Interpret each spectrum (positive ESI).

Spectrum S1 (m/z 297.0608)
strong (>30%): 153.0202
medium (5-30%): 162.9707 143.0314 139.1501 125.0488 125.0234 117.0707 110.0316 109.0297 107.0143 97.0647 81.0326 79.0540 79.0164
Ion formula C13H13O8+; adduct and structure open. A better scan would help confirm this. Some main peaks are unassigned, so the spectrum may be mixed. RT = 320 s

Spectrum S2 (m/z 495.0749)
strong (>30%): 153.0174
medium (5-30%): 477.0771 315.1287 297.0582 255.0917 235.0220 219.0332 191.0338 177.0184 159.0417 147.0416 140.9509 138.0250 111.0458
Best ion formula, uncertain: C21H19O14+. RT = 321 s.
Annotated peaks: 153.0174 C7H5O4+; 177.0184 C9H5O4+; 191.0338 C10H7O4+; 235.0220 C11H7O6+; 297.0582 C13H13O8+

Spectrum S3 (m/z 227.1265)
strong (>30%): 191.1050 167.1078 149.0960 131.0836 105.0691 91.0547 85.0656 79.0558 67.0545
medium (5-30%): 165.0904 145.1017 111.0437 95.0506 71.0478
Ion formula C12H19O4+; adduct and structure open. Possibly formed in the source. RT = 331 s.
Annotated peaks: 67.0545 C5H7+; 85.0656 C5H9O+; 91.0547 C7H7+; 105.0691 C8H9+; 111.0437 C6H7O2+; 145.1017 C11H13+ loss of CH6O4; 149.0960 C10H13O+ loss of C2H6O3; 165.0904 C10H13O2+ loss of C2H6O2; 191.1050 C12H15O2+ loss of 2 H2O

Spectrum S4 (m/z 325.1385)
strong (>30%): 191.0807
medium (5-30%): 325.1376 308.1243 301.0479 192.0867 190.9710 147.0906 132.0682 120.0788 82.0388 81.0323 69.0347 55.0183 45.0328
Tentatively Quinoxalinedione + 2Methyl +, Cc1cc2[nH]c(=O)c(=O)n(CC(O)C(O)C(O)CO)c2cc1C or a related isomer (C15H20N2O6, [M+H]+). RT = 339 s.
Annotated peaks: 45.0328 C2H5O+; 55.0183 C3H3O+; 81.0323 C5H5O+; 147.0906 C9H11N2+; 191.0807 C10H11N2O2+; 325.1376 C15H21N2O6+ (precursor)
Possible structures for C15H20N2O6 [M+H]+ (probability): Quinoxalinedione + 2Methyl +, Cc1cc2[nH]c(=O)c(=O)n(CC(O)C(O)C(O)CO)c2cc1C, p=0.43; Cc1cc2[nH]c(=O)c(=O)n(C(O)C(O)C(O)CCO)c2cc1C (in silico), p=0.05; other, p=0.52

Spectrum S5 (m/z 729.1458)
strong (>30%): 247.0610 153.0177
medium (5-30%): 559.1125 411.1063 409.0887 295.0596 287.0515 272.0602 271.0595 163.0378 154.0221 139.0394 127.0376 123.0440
C37H29O16+; most likely C37H28O16 as [M+H]+. No structure assigned. RT = 343 s.
Annotated peaks: 123.0440 C7H7O2+; 139.0394 C7H7O3+; 153.0177 C7H5O4+; 163.0378 C9H7O3+; 247.0610 C13H11O5+; 271.0595 C15H11O5+; 295.0596 C17H11O5+; 409.0887 C22H17O8+; 411.1063 C22H19O8+

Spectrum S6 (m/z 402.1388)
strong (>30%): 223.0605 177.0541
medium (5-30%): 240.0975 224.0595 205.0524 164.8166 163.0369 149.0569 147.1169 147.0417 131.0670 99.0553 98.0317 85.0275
C17H24NO10+; most likely C17H20O10 as [M+NH4]+. No structure assigned. RT = 358 s.
Annotated peaks: 85.0275 C4H5O2+; 147.1169 C11H15+; 177.0541 C10H9O3+; 223.0605 C11H11O5+

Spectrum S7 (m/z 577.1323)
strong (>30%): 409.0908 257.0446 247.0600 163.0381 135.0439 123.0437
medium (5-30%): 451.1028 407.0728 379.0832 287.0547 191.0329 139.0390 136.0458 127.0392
Best ion formula, uncertain: C30H25O12+. RT = 359 s.
Annotated peaks: 123.0437 C7H7O2+; 127.0392 C6H7O3+; 135.0439 C8H7O2+; 139.0390 C7H7O3+; 163.0381 C9H7O3+; 191.0329 C10H7O4+; 247.0600 C13H11O5+; 257.0446 C14H9O5+; 287.0547 C15H11O6+; 407.0728 C22H15O8+; 409.0908 C22H17O8+; 451.1028 C24H19O9+
Possible structures (probability): Procyanidin, Oc1cc(O)c2c(c1)OC(c1ccc(O)c(O)c1)C(OC1(c3ccc(O)c(O)c3)Oc3cc(O)cc(O)c3C(O)C1O)C2 as [M+H-H2O]+, p=0.22; OC1=C(c2c(O)cc(O)c3c2OC(c2ccc(O)c(O)c2)C(O)C3)c2c(O)cc(O)cc2OC1c1ccc(O)c(O)c1 as [M+H]+, p=0.03; other, p=0.75

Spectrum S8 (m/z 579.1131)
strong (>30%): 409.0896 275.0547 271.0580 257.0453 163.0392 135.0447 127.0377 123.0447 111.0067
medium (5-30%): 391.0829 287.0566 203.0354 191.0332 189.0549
Small ions: 123.0447 C7H7O2+, 111.0067 C5H3O3+. No formula scored well. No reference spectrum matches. RT = 363 s

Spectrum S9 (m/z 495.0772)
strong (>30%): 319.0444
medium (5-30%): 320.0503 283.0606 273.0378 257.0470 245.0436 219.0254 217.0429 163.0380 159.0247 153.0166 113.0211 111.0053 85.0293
C21H19O14+; most likely C21H18O14 as [M+H]+. No structure assigned. A better scan would help confirm this. RT = 376 s.
Annotated peaks: 163.0380 C9H7O3+; 245.0436 C13H9O5+; 273.0378 C14H9O6+; 283.0606 C16H11O5+; 319.0444 C15H11O8+

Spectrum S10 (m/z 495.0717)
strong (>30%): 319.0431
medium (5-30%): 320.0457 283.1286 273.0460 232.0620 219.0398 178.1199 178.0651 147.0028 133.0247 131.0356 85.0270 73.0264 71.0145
C21H19O14+; most likely C21H18O14 as [M+H]+. No structure assigned. Class: Flavonoids. A better scan would help confirm this. RT = 376 s.
Annotated peaks: 319.0431 C15H11O8+

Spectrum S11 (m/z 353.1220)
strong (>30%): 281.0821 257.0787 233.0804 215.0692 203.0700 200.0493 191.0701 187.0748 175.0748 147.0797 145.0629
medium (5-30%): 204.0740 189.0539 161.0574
C17H21O8+; most likely C17H20O8 as [M+H]+. No structure assigned. RT = 379 s.
Annotated peaks: 147.0797 C10H11O+; 175.0748 C11H11O2+; 187.0748 C12H11O2+; 189.0539 C11H9O3+; 191.0701 C11H11O3+; 203.0700 C12H11O3+; 215.0692 C13H11O3+; 233.0804 C13H13O4+; 257.0787 C15H13O4+ loss of C2H8O4

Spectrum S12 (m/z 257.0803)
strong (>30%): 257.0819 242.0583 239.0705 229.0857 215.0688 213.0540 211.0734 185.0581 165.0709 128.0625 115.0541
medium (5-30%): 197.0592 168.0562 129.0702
Ion formula C15H13O4+; adduct and structure open. RT = 380 s.
Annotated peaks: 115.0541 C9H7+; 128.0625 C10H8+•; 129.0702 C10H9+; 168.0562 C12H8O+•; 197.0592 C13H9O2+ loss of C2H4O2; 213.0540 C13H9O3+ loss of C2H4O; 215.0688 C13H11O3+ loss of C2H2O; 229.0857 C14H13O3+ loss of CO; 239.0705 C15H11O3+ loss of H2O; 242.0583 C14H10O4+•; 257.0819 C15H13O4+ (precursor)

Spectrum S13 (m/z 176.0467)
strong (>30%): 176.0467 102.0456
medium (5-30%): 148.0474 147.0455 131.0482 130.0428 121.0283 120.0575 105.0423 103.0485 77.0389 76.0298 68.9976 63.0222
Mass differences fit CH2O2 to 130.0428. Candidate ion formulas, none certain: C6H11NO3P+ (score 0.60, explains 64%). The first would be C6H10NO3P as [M+H]+. Assuming C6H11NO3P+: peaks explained: 77.0389 C6H5+, 63.0222 C5H3+. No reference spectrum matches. RT = 381 s

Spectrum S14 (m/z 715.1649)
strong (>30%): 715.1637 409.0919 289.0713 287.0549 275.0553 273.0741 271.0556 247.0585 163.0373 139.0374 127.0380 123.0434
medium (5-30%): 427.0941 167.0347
Best ion formula, uncertain: C37H31O15+. RT = 387 s.
Annotated peaks: 123.0434 C7H7O2+; 127.0380 C6H7O3+; 247.0585 C13H11O5+; 273.0741 C15H13O5+; 275.0553 C14H11O6+; 287.0549 C15H11O6+; 289.0713 C15H13O6+; 409.0919 C22H17O8+; 427.0941 C29H15O4+; 715.1637 C37H31O15+ (precursor)

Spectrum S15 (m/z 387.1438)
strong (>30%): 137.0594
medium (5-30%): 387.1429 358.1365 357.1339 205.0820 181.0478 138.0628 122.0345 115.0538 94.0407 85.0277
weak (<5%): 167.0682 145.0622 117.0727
C21H23O7+; most likely C21H22O7 as [M+H]+. No structure assigned. A better scan would help confirm this. RT = 393 s.
Annotated peaks: 85.0277 C4H5O2+; 94.0407 C6H6O+•; 115.0538 C9H7+; 137.0594 C8H9O2+; 357.1339 C20H21O6+ loss of CH2O; 387.1429 C21H23O7+ (precursor)

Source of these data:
Organism: Nepenthes x ventrata
Instrument: Bruker Daltonics maXis series
Material: leaf blade
Treatment: untreated (no prey)
Time: 72 h
Extract: polar (methanol buffer)
Method: concentrated injection, positive mode
Dataset: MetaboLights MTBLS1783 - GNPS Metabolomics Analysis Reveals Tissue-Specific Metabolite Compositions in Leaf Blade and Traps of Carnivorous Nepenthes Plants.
Keywords: GNPS Metabolomics MetaboLights
Repository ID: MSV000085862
